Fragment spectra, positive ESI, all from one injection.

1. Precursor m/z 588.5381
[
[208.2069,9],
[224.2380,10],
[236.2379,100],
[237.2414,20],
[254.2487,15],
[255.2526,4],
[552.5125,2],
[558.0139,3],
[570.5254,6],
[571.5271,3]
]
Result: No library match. Candidate ion formulas, none certain: C38H70NO3+, score 0.91. Top candidate: [M+H]+ of C38H69NO3. Assuming C38H70NO3+: fragment formulas: 570.5254 C38H68NO2+, 254.2487 C16H32NO+, 236.2379 C16H30N+, 224.2380 C15H30N+, 208.2069 C14H26N+. Retention 11.0 min.

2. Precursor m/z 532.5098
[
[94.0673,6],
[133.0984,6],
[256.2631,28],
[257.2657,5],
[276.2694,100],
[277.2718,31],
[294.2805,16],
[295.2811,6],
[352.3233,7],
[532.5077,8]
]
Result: A weak lead: Cer 35:2;O2, C35H67NO3, [M+H-H2O]+. Another ion of the same compound would help confirm this. Estimated probability 0.54. Retention 11.3 min.
Annotated peaks: 276.2694: C19H34N+; 294.2805: C19H36NO+; 352.3233: C22H42NO2+; 532.5077: C35H66NO2+ (precursor)

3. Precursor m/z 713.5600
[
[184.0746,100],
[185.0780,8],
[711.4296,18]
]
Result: Tentative composition C40H78N2O6P+. Estimated probability 0.88. Retention 10.8 min.

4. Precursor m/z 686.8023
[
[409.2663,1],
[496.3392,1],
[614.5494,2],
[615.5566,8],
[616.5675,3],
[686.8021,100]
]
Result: Likely inorganic or metal-containing ion. Estimated probability 0.65. Retention 12.1 min.

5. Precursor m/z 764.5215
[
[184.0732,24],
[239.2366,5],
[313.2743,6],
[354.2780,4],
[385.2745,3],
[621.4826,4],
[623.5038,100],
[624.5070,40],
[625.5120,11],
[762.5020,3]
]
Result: The ion is C43H75NO8P+. Retention 13.1 min.

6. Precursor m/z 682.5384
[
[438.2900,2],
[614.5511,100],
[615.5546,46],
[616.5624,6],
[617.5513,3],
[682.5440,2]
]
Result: Likely inorganic or metal-containing ion. Estimated probability 0.80. Retention 12.1 min.

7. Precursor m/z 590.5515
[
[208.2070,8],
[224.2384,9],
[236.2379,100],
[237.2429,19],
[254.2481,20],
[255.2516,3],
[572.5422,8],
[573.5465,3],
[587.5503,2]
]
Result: A weak lead: Cer 38:3;O2, C38H71NO3, [M+H]+. Estimated probability 0.69. Retention 11.5 min.
Annotated peaks: 208.2070: C14H26N+; 224.2384: C15H30N+; 236.2379: C16H30N+; 572.5422: C38H70NO2+ loss of H2O

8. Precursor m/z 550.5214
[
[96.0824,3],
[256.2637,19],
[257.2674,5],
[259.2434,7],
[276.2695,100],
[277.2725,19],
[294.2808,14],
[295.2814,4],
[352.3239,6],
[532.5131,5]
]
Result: A weak lead: Cer 35:2;O2, C35H67NO3, [M+H]+. Estimated probability 0.51. Retention 11.2 min.
Annotated peaks: 259.2434: C19H31+; 276.2695: C19H34N+; 294.2808: C19H36NO+; 352.3239: C22H42NO2+; 532.5131: C35H66NO2+ loss of H2O

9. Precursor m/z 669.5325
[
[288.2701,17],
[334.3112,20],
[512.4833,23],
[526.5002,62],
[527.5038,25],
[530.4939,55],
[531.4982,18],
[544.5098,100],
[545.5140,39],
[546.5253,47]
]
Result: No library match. No formula scored well. Retention 13.2 min.

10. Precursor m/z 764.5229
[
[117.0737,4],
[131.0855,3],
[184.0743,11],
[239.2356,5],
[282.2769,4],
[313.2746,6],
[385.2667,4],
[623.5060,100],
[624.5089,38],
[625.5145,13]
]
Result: Tentative composition C43H75NO8P+. This scan alone may not settle the call. Estimated probability 0.85. Retention 11.7 min.
Annotated peaks: 313.2746: C19H37O3+; 623.5060: C41H67O4+

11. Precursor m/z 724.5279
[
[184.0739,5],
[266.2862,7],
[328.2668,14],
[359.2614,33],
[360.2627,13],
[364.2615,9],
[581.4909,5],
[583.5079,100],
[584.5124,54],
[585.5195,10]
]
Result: Tentative composition C41H75NO7P+. Retention 13.2 min.

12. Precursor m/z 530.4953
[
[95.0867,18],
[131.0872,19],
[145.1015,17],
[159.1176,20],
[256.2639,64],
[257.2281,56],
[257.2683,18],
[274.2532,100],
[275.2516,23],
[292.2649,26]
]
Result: The ion is C35H64NO2+. Estimated probability 0.96. Retention 10.9 min.
Annotated peaks: 95.0867: C7H11+; 131.0872: C10H11+; 145.1015: C11H13+; 159.1176: C12H15+; 256.2639: C16H34NO+; 257.2281: C19H29+; 292.2649: C19H34NO+

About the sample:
Source given for the study: food metagenome
MS platform: maXis
Sample: material: squid 19; method: dilution 5x
Project: GFOP - subsets - Qemistree
